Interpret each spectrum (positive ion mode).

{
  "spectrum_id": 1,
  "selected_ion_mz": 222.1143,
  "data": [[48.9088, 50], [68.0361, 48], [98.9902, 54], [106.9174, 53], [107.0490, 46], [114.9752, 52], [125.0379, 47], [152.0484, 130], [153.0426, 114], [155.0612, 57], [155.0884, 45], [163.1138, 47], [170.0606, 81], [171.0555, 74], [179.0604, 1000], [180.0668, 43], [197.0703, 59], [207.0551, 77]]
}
Likely calcium adduct ion: CaC6H20N3O3+. (p = 0.55). Retention 5.0 min.

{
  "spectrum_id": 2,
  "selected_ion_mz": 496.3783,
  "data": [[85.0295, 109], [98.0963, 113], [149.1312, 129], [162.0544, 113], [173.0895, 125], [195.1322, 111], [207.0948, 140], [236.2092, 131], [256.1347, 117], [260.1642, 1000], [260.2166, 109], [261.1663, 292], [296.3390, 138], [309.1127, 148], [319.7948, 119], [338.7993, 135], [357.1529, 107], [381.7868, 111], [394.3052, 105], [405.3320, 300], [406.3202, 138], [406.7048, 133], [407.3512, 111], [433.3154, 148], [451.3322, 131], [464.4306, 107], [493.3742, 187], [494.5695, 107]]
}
Small ions: 98.0963 C6H12N+, 85.0295 C4H5O2+. Retention 10.7 min.

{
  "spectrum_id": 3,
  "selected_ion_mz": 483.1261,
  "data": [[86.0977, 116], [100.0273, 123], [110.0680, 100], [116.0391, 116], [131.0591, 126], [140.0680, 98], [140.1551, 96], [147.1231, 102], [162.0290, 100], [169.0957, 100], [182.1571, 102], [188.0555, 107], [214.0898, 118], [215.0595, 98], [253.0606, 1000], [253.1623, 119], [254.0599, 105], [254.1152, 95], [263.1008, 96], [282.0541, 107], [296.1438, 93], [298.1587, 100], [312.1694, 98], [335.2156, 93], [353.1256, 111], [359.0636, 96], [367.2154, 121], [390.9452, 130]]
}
Small ions: 147.1231 C5H15N4O+, 86.0977 C5H12N+. Retention 4.0 min.

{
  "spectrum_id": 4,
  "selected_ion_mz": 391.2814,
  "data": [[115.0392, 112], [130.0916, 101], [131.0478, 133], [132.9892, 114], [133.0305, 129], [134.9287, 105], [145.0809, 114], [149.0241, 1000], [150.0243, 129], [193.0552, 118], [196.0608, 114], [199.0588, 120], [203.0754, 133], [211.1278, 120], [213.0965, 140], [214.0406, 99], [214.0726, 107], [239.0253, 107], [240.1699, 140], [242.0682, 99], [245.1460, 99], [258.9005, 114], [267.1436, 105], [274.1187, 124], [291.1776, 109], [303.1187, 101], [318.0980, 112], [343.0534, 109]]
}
Small ions: 115.0392 C5H7O3+. Retention 4.6 min.

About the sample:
Species named by the depositors: Homo sapiens
Mass spectrometer: maXis
Preparation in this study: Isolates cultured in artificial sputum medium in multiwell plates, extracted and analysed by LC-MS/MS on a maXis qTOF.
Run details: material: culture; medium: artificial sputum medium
Dataset: CF Strains ASM Media
Repository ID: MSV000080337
